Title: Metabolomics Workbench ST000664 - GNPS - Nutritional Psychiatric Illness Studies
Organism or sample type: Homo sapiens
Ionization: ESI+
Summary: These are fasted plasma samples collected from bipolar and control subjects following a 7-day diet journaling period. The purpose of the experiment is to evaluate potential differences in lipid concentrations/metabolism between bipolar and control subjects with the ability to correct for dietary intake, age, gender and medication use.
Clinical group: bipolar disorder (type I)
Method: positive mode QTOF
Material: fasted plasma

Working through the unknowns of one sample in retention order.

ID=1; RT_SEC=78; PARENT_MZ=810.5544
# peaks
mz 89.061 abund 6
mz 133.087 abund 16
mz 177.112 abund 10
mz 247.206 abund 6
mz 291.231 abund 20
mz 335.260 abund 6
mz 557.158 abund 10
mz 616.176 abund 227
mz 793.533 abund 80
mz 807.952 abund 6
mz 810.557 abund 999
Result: Ion C41H80NO14+, likely [M+NH4]+ of C41H76O14; structure open.

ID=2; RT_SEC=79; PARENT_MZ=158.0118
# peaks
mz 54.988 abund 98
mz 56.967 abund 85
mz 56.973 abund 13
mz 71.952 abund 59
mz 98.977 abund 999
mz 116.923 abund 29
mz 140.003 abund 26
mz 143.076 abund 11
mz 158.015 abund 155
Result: Likely inorganic or metal-containing ion. Estimated probability 0.80.

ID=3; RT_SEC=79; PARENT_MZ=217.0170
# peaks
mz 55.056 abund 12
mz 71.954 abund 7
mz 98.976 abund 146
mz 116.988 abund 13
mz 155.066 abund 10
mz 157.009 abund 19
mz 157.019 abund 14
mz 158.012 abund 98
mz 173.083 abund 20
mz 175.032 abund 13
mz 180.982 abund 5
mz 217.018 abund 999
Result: Reads as iron adduct ion (FeC10H11NO+). Estimated probability 0.55.

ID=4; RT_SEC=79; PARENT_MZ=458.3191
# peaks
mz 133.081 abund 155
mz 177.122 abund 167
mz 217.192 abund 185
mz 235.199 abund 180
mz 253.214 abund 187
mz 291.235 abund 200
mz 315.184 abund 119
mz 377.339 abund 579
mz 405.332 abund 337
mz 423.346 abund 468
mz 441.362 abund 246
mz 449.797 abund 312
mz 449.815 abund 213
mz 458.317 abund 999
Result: Unassigned.

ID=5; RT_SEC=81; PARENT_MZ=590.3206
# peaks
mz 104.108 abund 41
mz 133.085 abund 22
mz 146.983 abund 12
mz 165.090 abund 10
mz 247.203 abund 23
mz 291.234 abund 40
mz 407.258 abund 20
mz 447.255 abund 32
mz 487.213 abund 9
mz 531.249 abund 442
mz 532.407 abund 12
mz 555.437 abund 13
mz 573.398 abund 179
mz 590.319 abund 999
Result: Likely the lipid LPC 22:6 (C30H50NO7P, [M+Na]+). Estimated probability 0.73.
Peak formulas, by exact mass: 104.108 C5H14NO+; 247.203 C15H28NaO+; 291.234 C19H31O2+; 447.255 C29H35O4+ (loss of CH15NNaO3P); 531.249 C27H41NaO7P+ (loss of C3H9N); 590.319 C30H50NNaO7P+ (precursor)

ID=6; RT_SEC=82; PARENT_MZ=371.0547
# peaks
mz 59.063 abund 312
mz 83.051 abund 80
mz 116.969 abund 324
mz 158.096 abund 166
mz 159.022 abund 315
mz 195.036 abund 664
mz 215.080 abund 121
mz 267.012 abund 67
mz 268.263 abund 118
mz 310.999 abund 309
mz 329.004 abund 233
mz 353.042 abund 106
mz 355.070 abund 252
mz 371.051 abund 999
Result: Likely metal adduct ion. A better scan would help confirm this. Estimated probability 0.74.

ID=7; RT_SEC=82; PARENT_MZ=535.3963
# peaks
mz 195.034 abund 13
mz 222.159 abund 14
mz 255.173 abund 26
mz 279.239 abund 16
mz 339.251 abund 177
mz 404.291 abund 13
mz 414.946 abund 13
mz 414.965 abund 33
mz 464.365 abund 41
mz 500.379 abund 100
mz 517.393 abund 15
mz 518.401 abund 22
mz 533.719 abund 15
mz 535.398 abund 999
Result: Ion C30H56NaO6+, likely [M+Na]+ of C30H56O6; structure open. This ion alone may not settle the call. Estimated probability 0.76.
Peak formulas, by exact mass: 339.251 C18H36NaO4+ (loss of C12H20O2); 535.398 C30H56NaO6+ (precursor)

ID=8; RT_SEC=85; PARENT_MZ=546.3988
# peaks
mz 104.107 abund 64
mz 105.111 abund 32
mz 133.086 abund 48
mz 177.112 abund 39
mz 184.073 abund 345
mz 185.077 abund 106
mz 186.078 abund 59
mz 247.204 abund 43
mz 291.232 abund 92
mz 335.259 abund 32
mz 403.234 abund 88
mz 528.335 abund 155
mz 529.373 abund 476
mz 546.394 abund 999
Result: Precursor loses NH3 to 529.373. Low-mass fragments fit 104.107 C5H14NO+.

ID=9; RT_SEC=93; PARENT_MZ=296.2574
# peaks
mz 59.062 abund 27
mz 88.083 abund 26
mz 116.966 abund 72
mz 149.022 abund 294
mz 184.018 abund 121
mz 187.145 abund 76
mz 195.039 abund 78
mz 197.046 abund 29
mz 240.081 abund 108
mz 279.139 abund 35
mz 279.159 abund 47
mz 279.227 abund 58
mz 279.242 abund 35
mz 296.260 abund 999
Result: Tentative composition C18H34NO2+. This spectrum alone may not be enough to confirm it.

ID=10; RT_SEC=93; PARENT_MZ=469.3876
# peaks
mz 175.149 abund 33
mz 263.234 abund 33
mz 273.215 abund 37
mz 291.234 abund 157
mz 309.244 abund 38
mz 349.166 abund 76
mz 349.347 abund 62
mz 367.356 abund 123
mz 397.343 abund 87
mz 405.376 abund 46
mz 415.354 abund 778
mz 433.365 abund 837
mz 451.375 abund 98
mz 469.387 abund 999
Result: No annotation.

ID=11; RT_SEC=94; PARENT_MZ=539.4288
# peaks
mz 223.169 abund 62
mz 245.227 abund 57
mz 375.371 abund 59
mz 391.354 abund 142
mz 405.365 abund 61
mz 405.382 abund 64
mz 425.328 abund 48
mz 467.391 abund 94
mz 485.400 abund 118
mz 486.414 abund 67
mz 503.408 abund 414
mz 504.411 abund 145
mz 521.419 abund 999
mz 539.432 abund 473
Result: Tentative composition C32H59O6+. Estimated probability 0.66.
Peak formulas, by exact mass: 223.169 C14H23O2+; 245.227 C18H29+; 425.328 C25H45O5+ (loss of C7H14O); 467.391 C32H51O2+ (loss of H8O4); 485.400 C32H53O3+ (loss of 3 H2O); 503.408 C32H55O4+ (loss of 2 H2O); 521.419 C32H57O5+ (loss of H2O); 539.432 C32H59O6+ (precursor)
Structure candidates for C32H58O6 [M+H]+, most likely first: 13,20-dioxodotriacontanedioic acid, O=C(O)CCCCCCCCCCCC(=O)CCCCCCC(=O)CCCCCCCCCCCC(=O)O, p=0.13; other, p=0.87

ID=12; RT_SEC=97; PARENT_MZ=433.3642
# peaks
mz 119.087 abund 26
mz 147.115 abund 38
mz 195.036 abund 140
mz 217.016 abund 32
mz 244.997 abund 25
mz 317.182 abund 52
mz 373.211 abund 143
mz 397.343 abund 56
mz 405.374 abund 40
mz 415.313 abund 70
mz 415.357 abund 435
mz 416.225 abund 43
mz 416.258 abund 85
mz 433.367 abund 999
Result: Precursor loses H2O to 415.357, 2 H2O to 397.343. Low-mass fragments fit 119.087 C9H11+.

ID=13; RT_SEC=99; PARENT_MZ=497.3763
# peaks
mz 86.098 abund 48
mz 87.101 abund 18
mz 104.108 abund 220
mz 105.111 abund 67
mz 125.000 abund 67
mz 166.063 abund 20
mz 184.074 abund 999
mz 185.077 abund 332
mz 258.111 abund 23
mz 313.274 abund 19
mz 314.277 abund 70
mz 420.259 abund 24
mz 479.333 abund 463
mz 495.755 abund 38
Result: Tentative composition C25H55NO6P+. What was isolated is the M+1 isotope of that ion. Estimated probability 0.67.

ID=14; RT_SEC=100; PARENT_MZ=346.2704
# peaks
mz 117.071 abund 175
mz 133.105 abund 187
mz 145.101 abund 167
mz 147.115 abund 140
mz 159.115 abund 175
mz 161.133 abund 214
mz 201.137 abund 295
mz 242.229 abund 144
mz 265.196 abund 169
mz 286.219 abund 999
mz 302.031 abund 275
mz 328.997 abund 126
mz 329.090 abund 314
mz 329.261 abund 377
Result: Low-mass fragments fit 145.101 C11H13+, 117.071 C9H9+.

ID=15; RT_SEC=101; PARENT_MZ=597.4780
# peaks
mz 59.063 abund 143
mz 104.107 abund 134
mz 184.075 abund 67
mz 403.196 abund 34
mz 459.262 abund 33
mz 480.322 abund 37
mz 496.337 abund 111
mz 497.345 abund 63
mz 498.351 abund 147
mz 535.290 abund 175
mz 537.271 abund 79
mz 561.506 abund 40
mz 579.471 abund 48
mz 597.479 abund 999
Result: Precursor loses H2O to 579.471. Low-mass fragments fit 104.107 C5H14NO+. Often a marker: 104.107 (choline); isomers are possible.

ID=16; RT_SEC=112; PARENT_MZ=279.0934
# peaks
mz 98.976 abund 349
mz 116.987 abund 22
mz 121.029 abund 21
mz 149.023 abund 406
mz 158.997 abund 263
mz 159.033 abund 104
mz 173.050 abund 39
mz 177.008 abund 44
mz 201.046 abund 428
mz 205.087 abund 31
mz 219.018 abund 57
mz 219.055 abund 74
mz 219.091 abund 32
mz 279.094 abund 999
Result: Triphenylphosphine oxide, O=P(c1ccccc1)(c1ccccc1)c1ccccc1 or a close isomer (C18H15OP, [M+H]+).

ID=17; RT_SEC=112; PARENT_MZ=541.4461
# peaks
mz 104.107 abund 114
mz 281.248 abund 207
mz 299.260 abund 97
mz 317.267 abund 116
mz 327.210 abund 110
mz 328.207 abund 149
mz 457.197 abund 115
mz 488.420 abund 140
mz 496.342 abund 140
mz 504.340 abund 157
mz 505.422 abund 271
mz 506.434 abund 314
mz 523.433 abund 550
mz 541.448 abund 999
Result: Tentative composition C32H61O6+. A better scan would help confirm this.

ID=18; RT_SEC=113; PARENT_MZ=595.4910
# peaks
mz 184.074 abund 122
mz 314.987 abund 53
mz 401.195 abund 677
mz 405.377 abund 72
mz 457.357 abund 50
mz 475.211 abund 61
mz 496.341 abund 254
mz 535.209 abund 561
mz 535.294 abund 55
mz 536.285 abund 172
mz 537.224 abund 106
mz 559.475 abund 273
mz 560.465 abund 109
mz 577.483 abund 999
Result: Tentative composition C36H67O6+.

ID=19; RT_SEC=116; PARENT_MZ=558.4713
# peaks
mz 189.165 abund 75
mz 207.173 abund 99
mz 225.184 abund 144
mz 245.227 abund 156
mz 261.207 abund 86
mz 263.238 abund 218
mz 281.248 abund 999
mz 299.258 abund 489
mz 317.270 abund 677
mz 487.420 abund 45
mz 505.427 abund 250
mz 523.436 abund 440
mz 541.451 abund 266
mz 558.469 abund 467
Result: Tentative composition C32H64NO6+. Estimated probability 0.89.
Peak formulas, by exact mass: 189.165 C14H21+; 207.173 C14H23O+; 225.184 C14H25O2+; 245.227 C18H29+; 261.207 C14H29O4+; 263.238 C18H31O+; 281.248 C18H33O2+; 299.258 C18H35O3+; 317.270 C18H37O4+; 505.427 C32H57O4+ (loss of 2 H2O + NH3); 523.436 C32H59O5+ (loss of H2O + NH3); 541.451 C32H61O6+ (loss of NH3); 558.469 C32H64NO6+ (precursor)

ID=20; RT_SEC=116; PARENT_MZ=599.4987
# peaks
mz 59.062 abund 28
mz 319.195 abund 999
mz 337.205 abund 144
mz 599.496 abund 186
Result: Tentative composition C34H67N2O6+. This ion alone may not settle the call.

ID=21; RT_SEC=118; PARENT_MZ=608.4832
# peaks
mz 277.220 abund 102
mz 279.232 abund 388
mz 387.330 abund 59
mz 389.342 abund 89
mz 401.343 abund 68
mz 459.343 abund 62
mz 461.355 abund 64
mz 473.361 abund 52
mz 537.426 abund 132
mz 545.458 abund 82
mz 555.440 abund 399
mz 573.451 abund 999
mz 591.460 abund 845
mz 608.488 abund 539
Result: Tentative composition C36H66NO6+. A better scan would help confirm this. Estimated probability 0.76.
Peak formulas, by exact mass: 279.232 C18H31O2+; 389.342 C26H45O2+; 401.343 C27H45O2+; 545.458 C35H61O4+ (loss of CH5NO2); 555.440 C36H59O4+ (loss of 2 H2O + NH3); 573.451 C36H61O5+ (loss of H2O + NH3); 591.460 C36H63O6+ (loss of NH3); 608.488 C36H66NO6+ (precursor)

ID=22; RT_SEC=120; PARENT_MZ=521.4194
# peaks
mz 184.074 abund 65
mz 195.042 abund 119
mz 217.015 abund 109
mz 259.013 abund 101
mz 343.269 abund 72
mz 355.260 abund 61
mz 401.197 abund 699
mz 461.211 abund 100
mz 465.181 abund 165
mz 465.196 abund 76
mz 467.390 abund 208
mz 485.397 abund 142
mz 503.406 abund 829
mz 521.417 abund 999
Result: Tentative composition C32H57O5+. A better scan would help confirm this.

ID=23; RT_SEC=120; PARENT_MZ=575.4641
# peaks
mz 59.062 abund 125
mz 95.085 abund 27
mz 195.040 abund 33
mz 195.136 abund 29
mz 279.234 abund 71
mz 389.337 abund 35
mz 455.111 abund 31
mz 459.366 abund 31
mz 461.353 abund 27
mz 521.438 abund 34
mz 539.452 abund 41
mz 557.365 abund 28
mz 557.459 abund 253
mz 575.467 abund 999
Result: Tentative composition C36H63O5+. A better scan would help confirm this.

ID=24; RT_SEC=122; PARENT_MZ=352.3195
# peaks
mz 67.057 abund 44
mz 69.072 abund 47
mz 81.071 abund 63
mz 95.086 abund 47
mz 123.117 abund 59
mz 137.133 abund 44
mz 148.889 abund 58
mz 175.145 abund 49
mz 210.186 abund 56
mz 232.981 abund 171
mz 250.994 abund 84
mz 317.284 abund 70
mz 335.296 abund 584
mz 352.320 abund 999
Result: Tentative composition C22H42NO2+. Estimated probability 0.74.
Peak formulas, by exact mass: 81.071 C6H9+; 95.086 C7H11+; 123.117 C9H15+; 137.133 C10H17+; 210.186 C13H24NO+ (loss of C9H18O); 317.284 C22H37O+ (loss of H2O + NH3); 335.296 C22H39O2+ (loss of NH3); 352.320 C22H42NO2+ (precursor)

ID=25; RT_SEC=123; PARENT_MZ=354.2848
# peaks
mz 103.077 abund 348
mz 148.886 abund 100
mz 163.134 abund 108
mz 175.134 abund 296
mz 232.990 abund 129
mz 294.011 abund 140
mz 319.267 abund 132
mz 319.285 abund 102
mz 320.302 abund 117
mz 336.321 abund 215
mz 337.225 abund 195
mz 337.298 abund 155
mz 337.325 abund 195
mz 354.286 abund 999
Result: Tentative composition C17H40NO6+. A better scan would help confirm this.

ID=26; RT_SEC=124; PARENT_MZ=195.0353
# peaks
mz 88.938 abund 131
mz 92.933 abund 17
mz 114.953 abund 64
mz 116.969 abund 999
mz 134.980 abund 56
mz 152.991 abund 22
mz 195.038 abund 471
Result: Likely inorganic or metal-containing ion. Estimated probability 0.80.

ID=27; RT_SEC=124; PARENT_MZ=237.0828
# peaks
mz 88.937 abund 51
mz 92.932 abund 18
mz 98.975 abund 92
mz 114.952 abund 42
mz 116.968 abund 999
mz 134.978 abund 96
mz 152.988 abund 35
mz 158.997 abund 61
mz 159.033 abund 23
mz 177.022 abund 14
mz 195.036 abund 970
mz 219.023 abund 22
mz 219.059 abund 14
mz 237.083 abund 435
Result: Reads as calcium adduct ion (CaC8H21O3S+). Estimated probability 0.93.

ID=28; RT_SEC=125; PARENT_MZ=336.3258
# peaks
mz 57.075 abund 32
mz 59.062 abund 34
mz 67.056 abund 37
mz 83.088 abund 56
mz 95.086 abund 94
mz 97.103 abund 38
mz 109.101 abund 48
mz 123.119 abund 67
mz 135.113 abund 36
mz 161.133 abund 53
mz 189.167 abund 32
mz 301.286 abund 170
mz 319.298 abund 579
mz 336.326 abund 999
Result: Composition C22H42NO+; not identified further. A better scan would help confirm this. Estimated probability 0.95.
Peak formulas, by exact mass: 95.086 C7H11+; 109.101 C8H13+; 161.133 C12H17+ (loss of C10H25NO); 319.298 C22H39O+ (loss of NH3); 336.326 C22H42NO+ (precursor)

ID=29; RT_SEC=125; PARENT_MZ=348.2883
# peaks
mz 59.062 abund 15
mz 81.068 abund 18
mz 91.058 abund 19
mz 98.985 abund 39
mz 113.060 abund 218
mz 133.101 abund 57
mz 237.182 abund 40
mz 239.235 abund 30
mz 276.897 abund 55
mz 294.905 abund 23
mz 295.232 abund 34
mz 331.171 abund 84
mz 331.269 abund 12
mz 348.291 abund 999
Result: Tentative composition C22H38NO2+. A better scan would help confirm this.
